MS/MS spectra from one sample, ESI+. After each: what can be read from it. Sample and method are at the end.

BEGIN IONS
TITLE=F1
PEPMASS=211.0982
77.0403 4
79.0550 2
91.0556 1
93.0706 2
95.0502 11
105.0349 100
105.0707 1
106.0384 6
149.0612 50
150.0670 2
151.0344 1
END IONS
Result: Likely 2-(2-Hydroxyethoxy)ethyl benzoate, O=C(OCCOCCO)c1ccccc1 (C11H14O4, [M+H]+). Likely class: Benzene and substituted derivatives. (p = 0.75). Retention 4.1 min.
Assigned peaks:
149.0612: C9H9O2+ (piece *CCOC(=O)c1ccccc1)
105.0349: C7H5O+ benzoyl
95.0502: C6H7O+ (loss of C5H8O3)
Chance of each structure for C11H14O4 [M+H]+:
2-(2-Hydroxyethoxy)ethyl benzoate, O=C(OCCOCCO)c1ccccc1 75%
something else 25%

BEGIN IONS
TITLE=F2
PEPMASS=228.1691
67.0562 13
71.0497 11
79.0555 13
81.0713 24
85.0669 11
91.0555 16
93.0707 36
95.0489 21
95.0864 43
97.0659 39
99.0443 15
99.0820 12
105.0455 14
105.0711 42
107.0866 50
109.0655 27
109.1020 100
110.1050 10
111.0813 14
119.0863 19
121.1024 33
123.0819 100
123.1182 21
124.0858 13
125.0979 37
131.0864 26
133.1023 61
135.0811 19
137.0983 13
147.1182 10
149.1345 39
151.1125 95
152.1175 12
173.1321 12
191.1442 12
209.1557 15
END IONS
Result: Ion C13H23O3+, likely [M+H]+ of C13H22O3; structure open. The selected precursor is its M+1 isotope peak. (p = 0.74). Retention 3.4 min.

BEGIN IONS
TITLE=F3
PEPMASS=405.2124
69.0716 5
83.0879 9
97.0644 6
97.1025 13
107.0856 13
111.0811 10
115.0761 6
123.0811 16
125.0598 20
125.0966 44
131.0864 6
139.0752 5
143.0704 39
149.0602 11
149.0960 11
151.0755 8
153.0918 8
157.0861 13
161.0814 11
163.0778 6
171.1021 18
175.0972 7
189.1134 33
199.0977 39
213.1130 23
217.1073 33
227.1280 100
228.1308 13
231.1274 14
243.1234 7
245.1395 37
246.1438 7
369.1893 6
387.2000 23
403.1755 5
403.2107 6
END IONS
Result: Best ion formula, uncertain: C19H33O9+. Retention 4.4 min.
Assigned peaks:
387.2000: C19H31O8+ (loss of H2O)
369.1893: C19H29O7+ (loss of 2 H2O)
245.1395: C12H21O5+ (loss of C7H12O4)
243.1234: C12H19O5+ (loss of C7H14O4)
227.1280: C12H19O4+ (loss of C7H14O5)
217.1073: C10H17O5+ (loss of C9H16O4)
213.1130: C11H17O4+ (loss of C8H16O5)
199.0977: C10H15O4+
189.1134: C9H17O4+
175.0972: C8H15O4+
171.1021: C9H15O3+
161.0814: C7H13O4+
157.0861: C8H13O3+
153.0918: C9H13O2+
151.0755: C9H11O2+
149.0960: C10H13O+
149.0602: C9H9O2+
143.0704: C7H11O3+
139.0752: C8H11O2+
131.0864: C10H11+
125.0966: C8H13O+
125.0598: C7H9O2+
123.0811: C8H11O+
115.0761: C6H11O2+
111.0811: C7H11O+
107.0856: C8H11+
97.1025: C7H13+
97.0644: C6H9O+
69.0716: C5H9+

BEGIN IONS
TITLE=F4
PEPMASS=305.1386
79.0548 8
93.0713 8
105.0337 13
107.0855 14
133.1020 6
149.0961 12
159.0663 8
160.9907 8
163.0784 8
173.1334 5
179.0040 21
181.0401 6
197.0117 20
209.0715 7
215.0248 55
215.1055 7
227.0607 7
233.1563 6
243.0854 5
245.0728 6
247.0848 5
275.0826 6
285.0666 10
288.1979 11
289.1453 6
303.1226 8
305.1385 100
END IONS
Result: Best ion formula, uncertain: C15H22NaO5+. This scan alone may not settle the call. Retention 3.8 min.

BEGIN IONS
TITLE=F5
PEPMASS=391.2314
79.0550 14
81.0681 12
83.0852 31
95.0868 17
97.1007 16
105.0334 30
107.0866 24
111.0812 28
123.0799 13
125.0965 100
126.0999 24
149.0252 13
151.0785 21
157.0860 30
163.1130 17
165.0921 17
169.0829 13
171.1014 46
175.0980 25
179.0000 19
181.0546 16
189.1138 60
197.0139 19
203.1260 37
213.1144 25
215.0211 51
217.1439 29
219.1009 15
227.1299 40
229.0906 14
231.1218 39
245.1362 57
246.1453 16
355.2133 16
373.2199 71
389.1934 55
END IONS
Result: Best ion formula, uncertain: C19H35O8+. Retention 4.4 min.
Assigned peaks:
373.2199: C19H33O7+ (loss of H2O)
355.2133: C19H31O6+ (loss of 2 H2O)
245.1362: C12H21O5+ (loss of C7H14O3)
231.1218: C11H19O5+ (loss of C8H16O3)
229.0906: C7H17O8+ (loss of C12H18)
227.1299: C12H19O4+ (loss of C7H16O4)
217.1439: C11H21O4+ (loss of C8H14O4)
213.1144: C11H17O4+ (loss of C8H18O4)
203.1260: C10H19O4+ (loss of C9H16O4)
189.1138: C9H17O4+
175.0980: C8H15O4+
171.1014: C9H15O3+
165.0921: C10H13O2+
163.1130: C11H15O+
157.0860: C8H13O3+
149.0252: C8H5O3+
125.0965: C8H13O+
123.0799: C8H11O+
111.0812: C7H11O+
107.0866: C8H11+
105.0334: C7H5O+
97.1007: C7H13+
95.0868: C7H11+
83.0852: C6H11+
79.0550: C6H7+

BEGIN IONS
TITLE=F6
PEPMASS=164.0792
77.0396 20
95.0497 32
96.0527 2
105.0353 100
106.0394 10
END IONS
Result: Ion formula C10H11O2+; adduct and structure open. The selected precursor is its M+1 isotope peak. (p = 0.97). Retention 4.4 min.

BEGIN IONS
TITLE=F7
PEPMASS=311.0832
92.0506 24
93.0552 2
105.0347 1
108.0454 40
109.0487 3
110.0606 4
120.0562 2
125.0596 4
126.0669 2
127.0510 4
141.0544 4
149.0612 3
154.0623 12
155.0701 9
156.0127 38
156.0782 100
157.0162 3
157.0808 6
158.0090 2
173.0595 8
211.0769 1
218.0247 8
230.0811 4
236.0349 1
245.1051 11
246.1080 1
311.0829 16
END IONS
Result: Likely Sulfadimethoxine, COc1cc(NS(=O)(=O)c2ccc(N)cc2)nc(OC)n1 (C12H14N4O4S, [M+H]+). Likely class: Benzene and substituted derivatives. (p = 0.79). Retention 3.9 min.
Assigned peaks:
311.0829: precursor
245.1051: C12H13N4O2+ (loss of H2O2S)
218.0247: C6H8N3O4S+ (piece *S(=O)(=O)Nc1cc(OC)nc(OC)n1)
156.0782: C6H10N3O2+ (piece *Nc1cc(OC)nc(OC)n1)
156.0127: C6H6NO2S+ (piece *S(=O)(=O)c1ccc(N)cc1)
155.0701: C8H11O3+ (loss of C4H4N4OS)
154.0623: C6H8N3O2+ (piece *Nc1cc(OC)nc(OC)n1)
108.0454: C6H6NO+
92.0506: C6H6N+ (piece *c1ccc(N)cc1)
Chance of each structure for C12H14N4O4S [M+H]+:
Sulfadimethoxine, COc1cc(NS(=O)(=O)c2ccc(N)cc2)nc(OC)n1 79%
sulphamoprine, COc1cc(OC)nc(NS(=O)(=O)c2ccc(N)cc2)n1 9%
Sulfadoxine, COc1ncnc(NS(=O)(=O)c2ccc(N)cc2)c1OC 5%
something else 7%

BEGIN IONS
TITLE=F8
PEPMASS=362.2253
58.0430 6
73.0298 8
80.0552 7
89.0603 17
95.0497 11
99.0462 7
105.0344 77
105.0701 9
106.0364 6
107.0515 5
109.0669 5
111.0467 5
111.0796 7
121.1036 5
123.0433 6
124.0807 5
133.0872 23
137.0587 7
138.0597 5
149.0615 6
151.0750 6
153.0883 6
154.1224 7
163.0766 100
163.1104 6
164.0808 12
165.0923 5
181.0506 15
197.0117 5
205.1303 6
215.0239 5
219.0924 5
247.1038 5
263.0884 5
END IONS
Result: Small ions: 89.0603 C4H9O2+, 73.0298 C3H5O2+. No confident formula. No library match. Retention 3.6 min.

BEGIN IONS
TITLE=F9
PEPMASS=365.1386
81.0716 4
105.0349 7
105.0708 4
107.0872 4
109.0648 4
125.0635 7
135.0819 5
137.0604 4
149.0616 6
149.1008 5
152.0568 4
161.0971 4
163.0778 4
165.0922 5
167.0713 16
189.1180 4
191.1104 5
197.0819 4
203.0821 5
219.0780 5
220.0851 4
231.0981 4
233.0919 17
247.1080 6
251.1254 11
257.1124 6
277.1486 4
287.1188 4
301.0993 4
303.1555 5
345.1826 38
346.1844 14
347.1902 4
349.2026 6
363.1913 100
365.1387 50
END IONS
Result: Best ion formula, uncertain: C20H22NaO5+. This scan alone may not settle the call. Retention 3.6 min.

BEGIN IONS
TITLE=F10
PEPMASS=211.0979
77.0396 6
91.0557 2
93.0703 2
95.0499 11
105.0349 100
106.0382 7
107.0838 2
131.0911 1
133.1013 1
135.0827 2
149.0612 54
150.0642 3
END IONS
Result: Likely 2-(2-Hydroxyethoxy)ethyl benzoate, O=C(OCCOCCO)c1ccccc1 (C11H14O4, [M+H]+). Likely class: Benzene and substituted derivatives. (p = 0.75). Retention 4.2 min.
Assigned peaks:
149.0612: C9H9O2+ (piece *CCOC(=O)c1ccccc1)
105.0349: C7H5O+ benzoyl
95.0499: C6H7O+ (loss of C5H8O3)
77.0396: C6H5+ phenyl
Chance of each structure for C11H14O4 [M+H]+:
2-(2-Hydroxyethoxy)ethyl benzoate, O=C(OCCOCCO)c1ccccc1 75%
something else 25%

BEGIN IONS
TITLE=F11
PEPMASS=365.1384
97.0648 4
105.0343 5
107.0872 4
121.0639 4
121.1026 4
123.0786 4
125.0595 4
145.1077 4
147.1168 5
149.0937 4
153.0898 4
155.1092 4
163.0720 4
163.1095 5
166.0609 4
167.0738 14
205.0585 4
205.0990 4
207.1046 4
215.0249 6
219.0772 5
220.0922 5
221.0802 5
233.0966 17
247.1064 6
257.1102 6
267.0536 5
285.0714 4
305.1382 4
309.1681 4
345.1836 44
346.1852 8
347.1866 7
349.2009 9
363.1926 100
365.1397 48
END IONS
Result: Best ion formula, uncertain: C20H22NaO5+. This scan alone may not settle the call. Some main peaks are unassigned, so the spectrum may be mixed. Retention 3.6 min.

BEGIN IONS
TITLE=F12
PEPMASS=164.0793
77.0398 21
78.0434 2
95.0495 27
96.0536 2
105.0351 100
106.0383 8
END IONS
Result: Ion formula C10H11O2+; adduct and structure open. The selected precursor is its M+1 isotope peak. (p = 0.97). Retention 4.4 min.

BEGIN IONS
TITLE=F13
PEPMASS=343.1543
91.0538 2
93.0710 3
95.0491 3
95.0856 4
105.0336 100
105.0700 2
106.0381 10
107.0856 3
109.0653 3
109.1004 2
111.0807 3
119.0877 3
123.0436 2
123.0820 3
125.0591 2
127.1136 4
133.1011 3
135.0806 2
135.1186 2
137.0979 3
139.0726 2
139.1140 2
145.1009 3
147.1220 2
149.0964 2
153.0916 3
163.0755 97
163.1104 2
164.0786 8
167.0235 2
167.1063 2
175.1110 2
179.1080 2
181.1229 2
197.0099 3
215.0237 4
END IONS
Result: [M+H]+ of C20H22O5; best candidate, uncertain: Di(propylene glycol) dibenzoate, CC(COCC(C)OC(=O)c1ccccc1)OC(=O)c1ccccc1. (p = 0.58). Retention 4.5 min.
Assigned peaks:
163.0755: C10H11O2+ (loss of C10H12O3)
127.1136: C8H15O+
105.0336: C7H5O+
Chance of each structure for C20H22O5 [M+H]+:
Di(propylene glycol) dibenzoate, CC(COCC(C)OC(=O)c1ccccc1)OC(=O)c1ccccc1 58%
2-(2-benzoyloxypropoxy)propyl benzoate, CC(COC(=O)c1ccccc1)OCC(C)OC(=O)c1ccccc1 11%
3-(3-benzoyloxypropoxy)propyl benzoate, O=C(OCCCOCCCOC(=O)c1ccccc1)c1ccccc1 10%
2-(1-benzoyloxypropan-2-yloxy)propyl benzoate, CC(COC(=O)c1ccccc1)OC(C)COC(=O)c1ccccc1 9%
something else 12%

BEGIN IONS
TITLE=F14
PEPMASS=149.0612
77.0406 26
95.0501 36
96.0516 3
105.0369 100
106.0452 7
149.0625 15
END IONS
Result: Ion formula C9H9O2+; adduct and structure open. This scan alone may not settle the call. Some main peaks are unassigned, so the spectrum may be mixed. Retention 4.1 min.

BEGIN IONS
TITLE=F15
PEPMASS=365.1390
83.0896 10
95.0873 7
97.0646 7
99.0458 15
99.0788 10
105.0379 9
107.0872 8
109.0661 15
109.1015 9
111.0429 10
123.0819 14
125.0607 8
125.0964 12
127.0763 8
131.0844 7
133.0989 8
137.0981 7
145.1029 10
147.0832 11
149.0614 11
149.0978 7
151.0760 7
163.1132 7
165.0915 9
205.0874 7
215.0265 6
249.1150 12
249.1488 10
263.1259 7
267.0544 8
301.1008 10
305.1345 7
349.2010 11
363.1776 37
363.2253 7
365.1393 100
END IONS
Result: Ion C20H22NaO5+, likely [M+Na]+ of C20H22O5; structure open. This ion alone may not settle the call. (p = 0.70). Retention 4.1 min.
Assigned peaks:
365.1393: precursor
249.1150: C14H17O4+ (loss of C6H5NaO)
205.0874: C12H13O3+ (loss of C8H9NaO2)
165.0915: C10H13O2+
163.1132: C11H15O+
151.0760: C9H11O2+
149.0978: C10H13O+
149.0614: C9H9O2+
145.1029: C11H13+
137.0981: C9H13O+
127.0763: C7H11O2+
125.0964: C8H13O+
125.0607: C7H9O2+
123.0819: C8H11O+
109.1015: C8H13+
109.0661: C7H9O+
107.0872: C8H11+
99.0788: C6H11O+
99.0458: C5H7O2+
97.0646: C6H9O+
95.0873: C7H11+

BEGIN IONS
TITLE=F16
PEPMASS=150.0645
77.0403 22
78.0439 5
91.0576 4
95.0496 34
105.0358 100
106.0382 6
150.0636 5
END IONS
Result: Best ion formula, uncertain: C7H8N3O+. This scan alone may not settle the call. Some main peaks are unassigned, so the spectrum may be mixed. Retention 3.6 min.

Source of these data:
Organism or sample type: Homo sapiens
MS platform: maXis
Study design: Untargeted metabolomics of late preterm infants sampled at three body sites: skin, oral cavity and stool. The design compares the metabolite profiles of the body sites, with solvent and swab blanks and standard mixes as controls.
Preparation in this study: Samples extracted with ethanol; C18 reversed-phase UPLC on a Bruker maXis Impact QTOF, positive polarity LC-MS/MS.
Method: C18 RP-UPLC maXis Impact positive mode
Material: oral cavity swab
Clinical group: healthy late preterm infant
Keywords: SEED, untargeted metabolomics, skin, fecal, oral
